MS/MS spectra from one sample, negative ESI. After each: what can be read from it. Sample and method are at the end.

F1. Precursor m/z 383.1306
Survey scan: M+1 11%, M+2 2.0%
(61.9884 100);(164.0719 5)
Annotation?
Ranked ion formulas (unconfirmed): C13H23N2O11- 0.82. Elutes at 303 s. Collision energy 77.

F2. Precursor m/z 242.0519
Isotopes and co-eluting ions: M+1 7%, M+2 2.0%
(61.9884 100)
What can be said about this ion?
Ion formula probably C6H12NO9-. Elutes at 304 s. Collision energy 77.

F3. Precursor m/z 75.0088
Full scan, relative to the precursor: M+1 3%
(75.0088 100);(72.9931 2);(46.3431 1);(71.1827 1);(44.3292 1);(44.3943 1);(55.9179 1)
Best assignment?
The ion is C2H3O3-. A better scan would help confirm this. Elutes at 306 s. Collision energy 77.

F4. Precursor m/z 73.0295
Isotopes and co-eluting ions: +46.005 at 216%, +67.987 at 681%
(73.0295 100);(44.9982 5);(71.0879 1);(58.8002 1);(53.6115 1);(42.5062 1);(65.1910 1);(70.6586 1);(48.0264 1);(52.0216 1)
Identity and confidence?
The ion is C3H5O2-. Elutes at 308 s. Collision energy 77.

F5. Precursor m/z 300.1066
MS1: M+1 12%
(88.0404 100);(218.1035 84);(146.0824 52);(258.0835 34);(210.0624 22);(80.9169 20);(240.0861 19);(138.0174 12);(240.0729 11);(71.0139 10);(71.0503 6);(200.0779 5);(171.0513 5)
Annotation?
Losses from the precursor: C2H4O2 to 240.0861. Low-mass fragments fit 146.0824 C6H12NO3-, 88.0404 C3H6NO2-, 71.0503 C4H7O-, 71.0139 C3H3O2-. Elutes at 309 s. Collision energy 77.

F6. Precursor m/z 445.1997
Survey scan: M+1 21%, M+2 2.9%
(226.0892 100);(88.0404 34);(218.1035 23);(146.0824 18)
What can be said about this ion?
Low-mass fragments fit 146.0824 C6H12NO3-, 88.0404 C3H6NO2-. Elutes at 310 s. Collision energy 77.

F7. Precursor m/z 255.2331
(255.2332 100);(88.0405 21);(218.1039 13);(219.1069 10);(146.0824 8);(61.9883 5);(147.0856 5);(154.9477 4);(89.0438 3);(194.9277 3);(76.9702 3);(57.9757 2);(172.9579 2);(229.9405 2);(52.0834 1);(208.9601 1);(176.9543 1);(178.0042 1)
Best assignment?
Ion formula probably C16H31O2-. The spectrum may be mixed. Elutes at 311 s. Collision energy 77.

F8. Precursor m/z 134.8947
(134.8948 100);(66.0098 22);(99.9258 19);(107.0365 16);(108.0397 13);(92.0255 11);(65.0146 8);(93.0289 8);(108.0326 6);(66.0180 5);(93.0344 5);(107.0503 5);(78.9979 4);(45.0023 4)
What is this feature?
No annotation. The spectrum may be mixed. Elutes at 311 s. Collision energy 77.

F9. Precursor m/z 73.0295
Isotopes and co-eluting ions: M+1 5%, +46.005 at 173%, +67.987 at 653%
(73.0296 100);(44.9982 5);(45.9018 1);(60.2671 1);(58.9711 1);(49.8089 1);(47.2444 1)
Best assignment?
The ion is C3H5O2-. Elutes at 313 s. Collision energy 77.

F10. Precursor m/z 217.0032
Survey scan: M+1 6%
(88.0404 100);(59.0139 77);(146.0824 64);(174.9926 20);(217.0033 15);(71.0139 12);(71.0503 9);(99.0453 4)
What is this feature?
Losses from the precursor: C2H2O to 174.9926. Low-mass fragments fit 71.0139 C3H3O2-, 59.0139 C2H3O2-. Elutes at 313 s. Collision energy 77.

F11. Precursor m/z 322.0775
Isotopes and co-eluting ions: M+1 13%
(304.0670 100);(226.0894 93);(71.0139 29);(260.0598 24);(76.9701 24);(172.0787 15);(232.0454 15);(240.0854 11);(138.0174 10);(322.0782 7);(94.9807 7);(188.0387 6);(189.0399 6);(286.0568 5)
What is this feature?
Losses from the precursor: H2O to 304.0670. Low-mass fragments fit 71.0139 C3H3O2-. Elutes at 314 s. Collision energy 77.

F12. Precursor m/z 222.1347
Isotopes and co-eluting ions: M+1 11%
(59.0139 100) "C2H3O2-";(61.9884 11)
Best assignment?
Ion formula probably C9H20NO5-. Elutes at 316 s. Collision energy 77.

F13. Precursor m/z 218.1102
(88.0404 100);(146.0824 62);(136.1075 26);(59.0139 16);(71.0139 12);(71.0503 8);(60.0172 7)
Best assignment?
No confident match or formula. The spectrum may be mixed. Elutes at 318 s. Collision energy 77.

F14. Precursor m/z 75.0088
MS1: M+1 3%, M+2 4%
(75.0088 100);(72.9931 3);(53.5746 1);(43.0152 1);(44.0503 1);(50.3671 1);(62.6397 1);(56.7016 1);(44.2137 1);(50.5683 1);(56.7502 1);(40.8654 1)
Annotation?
C2H3O3-; most likely C2H4O3 as [M-H]-. No structure assigned. Elutes at 318 s. Collision energy 77.

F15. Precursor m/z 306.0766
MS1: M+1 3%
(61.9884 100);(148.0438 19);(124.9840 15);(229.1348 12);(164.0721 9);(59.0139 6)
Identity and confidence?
Ranked ion formulas (unconfirmed): C10H16N3O6S- 0.74; C18H12NO4- 0.09. Assuming C10H16N3O6S-: fragments: 164.0721 C9H10NO2-, 148.0438 C5H10NO2S-, 59.0139 C2H3O2-. Elutes at 321 s. Collision energy 77.

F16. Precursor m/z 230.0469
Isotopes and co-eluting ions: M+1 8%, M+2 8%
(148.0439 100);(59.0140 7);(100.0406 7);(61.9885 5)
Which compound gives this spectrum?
Low-mass fragments fit 59.0140 C2H3O2-. Elutes at 323 s. Collision energy 77.

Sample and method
Source: Mus musculus
Instrument: Thermo orbitrap exploris 240
Material: differentiated brown adipocytes
Genotype: MBC knockout
Time: 24 h
Treatment: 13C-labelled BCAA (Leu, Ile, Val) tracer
This injection: Cell; chromatography: HILIC; ACQUITY UPLC BEH Amide (100 × 2.1mm, 1.7um)
Project: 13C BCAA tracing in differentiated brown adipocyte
